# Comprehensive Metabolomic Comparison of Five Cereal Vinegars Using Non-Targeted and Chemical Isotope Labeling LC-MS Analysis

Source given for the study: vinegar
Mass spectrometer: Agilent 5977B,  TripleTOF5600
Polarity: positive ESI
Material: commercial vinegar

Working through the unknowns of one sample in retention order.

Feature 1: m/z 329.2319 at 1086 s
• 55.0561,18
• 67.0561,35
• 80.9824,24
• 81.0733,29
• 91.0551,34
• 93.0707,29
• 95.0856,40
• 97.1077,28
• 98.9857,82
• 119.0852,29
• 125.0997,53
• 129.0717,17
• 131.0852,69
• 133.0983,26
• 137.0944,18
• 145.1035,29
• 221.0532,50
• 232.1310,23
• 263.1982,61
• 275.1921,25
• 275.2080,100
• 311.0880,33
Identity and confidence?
C18H33O5+; most likely C18H32O5 as [M+H]+. No structure assigned. Much of the strong signal is not assigned to this ion.

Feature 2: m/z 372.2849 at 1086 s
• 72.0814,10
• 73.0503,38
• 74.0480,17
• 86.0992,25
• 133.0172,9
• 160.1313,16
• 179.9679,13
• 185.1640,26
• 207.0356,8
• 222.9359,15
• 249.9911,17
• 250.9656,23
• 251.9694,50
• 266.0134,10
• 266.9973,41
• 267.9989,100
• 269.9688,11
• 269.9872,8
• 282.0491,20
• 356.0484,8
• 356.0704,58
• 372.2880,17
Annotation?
Tentative composition C19H38N3O4+. Much of the strong signal is not assigned to this ion.

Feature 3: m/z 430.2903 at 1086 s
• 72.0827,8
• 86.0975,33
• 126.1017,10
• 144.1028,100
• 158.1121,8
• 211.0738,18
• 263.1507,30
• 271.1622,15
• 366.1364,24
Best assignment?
C21H40N3O6+; most likely C21H39N3O6 as [M+H]+. No structure assigned. This scan alone may not settle the call. (p = 0.80).
Assigned peaks: m/z 86.0975 C5H12N+ | m/z 144.1028 C7H14NO2+ | m/z 263.1507 C12H23O6+

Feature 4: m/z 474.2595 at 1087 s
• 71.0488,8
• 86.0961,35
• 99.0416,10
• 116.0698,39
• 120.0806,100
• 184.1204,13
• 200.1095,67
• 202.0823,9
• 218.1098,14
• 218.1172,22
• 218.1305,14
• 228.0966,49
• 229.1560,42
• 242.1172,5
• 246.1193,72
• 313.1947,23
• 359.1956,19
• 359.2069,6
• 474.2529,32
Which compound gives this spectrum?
Fragments with one fitting formula: 120.0806 C8H10N+, 116.0698 C5H10NO2+, 86.0961 C5H12N+. No formula scored well. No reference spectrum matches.

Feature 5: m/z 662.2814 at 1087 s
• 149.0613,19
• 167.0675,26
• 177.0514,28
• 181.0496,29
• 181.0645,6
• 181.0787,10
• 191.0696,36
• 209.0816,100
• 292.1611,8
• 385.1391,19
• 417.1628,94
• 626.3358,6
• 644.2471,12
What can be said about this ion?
Tentative composition C33H44NO13+. This scan alone may not settle the call. (p = 0.76).
Assigned peaks: m/z 181.0496 C9H9O4+ | m/z 181.0645 C13H9O+ | m/z 191.0696 C11H11O3+ | m/z 209.0816 C11H13O4+ | m/z 385.1391 C17H23NO9+• | m/z 417.1628 C15H29O13+ | m/z 644.2471 C33H40O13+•

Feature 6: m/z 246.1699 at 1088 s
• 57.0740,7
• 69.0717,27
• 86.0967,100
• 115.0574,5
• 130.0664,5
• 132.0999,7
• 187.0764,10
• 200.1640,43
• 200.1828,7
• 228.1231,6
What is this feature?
Tentative composition C12H24NO4+. This scan alone may not settle the call. (p = 0.82).
Assigned peaks: m/z 86.0967 C5H12N+ | m/z 130.0664 C9H8N+ | m/z 200.1640 C11H22NO2+

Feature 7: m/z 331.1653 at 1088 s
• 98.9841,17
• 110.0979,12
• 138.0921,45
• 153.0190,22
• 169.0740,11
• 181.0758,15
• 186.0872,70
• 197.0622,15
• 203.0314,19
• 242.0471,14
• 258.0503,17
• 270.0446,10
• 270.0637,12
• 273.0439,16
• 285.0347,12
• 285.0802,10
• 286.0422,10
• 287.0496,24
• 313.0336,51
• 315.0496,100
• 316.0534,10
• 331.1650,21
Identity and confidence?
Fragments with one fitting formula: 110.0979 C7H12N+. No formula scored well. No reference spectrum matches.

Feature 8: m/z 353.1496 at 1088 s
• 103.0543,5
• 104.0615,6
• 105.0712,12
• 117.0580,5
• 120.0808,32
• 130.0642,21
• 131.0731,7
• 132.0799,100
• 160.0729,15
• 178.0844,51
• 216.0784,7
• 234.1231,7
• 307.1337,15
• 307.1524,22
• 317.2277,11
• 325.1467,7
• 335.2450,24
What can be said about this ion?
Fragments with one fitting formula: 120.0808 C8H10N+, 105.0712 C8H9+. No formula scored well. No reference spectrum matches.

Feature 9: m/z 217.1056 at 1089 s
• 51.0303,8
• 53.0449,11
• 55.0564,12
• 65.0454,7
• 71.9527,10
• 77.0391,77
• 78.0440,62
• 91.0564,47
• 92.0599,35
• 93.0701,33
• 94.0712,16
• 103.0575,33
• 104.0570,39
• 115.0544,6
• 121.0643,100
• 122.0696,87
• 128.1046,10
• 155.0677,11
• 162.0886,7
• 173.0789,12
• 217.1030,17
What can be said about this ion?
Composition C13H14NO2+; not identified further. What was isolated is the M+1 isotope of that ion.

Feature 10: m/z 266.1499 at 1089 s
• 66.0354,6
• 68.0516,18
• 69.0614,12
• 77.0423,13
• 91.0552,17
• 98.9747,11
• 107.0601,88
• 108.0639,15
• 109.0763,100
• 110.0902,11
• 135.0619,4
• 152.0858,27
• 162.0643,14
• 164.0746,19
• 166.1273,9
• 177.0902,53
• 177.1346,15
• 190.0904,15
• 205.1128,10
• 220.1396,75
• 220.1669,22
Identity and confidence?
Fragments with one fitting formula: 109.0763 C6H9N2+, 107.0601 C6H7N2+, 91.0552 C7H7+. No formula scored well. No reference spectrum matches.

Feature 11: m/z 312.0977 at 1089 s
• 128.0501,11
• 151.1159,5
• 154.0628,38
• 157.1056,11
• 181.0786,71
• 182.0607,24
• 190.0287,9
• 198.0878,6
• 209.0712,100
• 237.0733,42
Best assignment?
Tentative composition C16H14N3O4+. (p = 0.70).
Assigned peaks: m/z 128.0501 C9H6N+ | m/z 154.0628 C8H10O3+• | m/z 182.0607 C12H8NO+ | m/z 209.0712 C13H9N2O+ | m/z 237.0733 C10H11N3O4+•

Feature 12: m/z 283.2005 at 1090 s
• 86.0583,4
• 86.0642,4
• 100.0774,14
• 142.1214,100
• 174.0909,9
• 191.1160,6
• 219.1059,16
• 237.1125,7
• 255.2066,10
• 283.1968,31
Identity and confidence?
Composition C15H27N2O3+; not identified further. Another ion of the same compound would help confirm this.

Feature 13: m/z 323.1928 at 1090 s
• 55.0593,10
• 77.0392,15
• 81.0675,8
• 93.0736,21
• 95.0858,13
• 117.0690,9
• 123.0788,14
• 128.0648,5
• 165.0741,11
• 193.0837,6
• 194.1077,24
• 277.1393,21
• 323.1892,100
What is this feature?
Fragments with one fitting formula: 95.0858 C7H11+, 77.0392 C6H5+. No formula scored well. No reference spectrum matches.

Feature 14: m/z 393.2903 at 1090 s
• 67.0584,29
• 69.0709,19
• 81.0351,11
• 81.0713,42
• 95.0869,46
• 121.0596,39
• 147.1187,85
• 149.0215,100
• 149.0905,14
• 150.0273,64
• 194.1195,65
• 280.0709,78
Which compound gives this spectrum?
Fragments with one fitting formula: 95.0869 C7H11+, 69.0709 C5H9+. No formula scored well. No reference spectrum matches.

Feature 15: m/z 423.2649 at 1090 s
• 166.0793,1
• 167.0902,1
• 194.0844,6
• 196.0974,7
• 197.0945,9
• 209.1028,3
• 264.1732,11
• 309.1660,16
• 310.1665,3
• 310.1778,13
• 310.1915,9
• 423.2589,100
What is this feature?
C20H37N3NaO5+; most likely C20H37N3O5 as [M+Na]+. No structure assigned. What was isolated is the M+1 isotope of that ion. (p = 0.86)
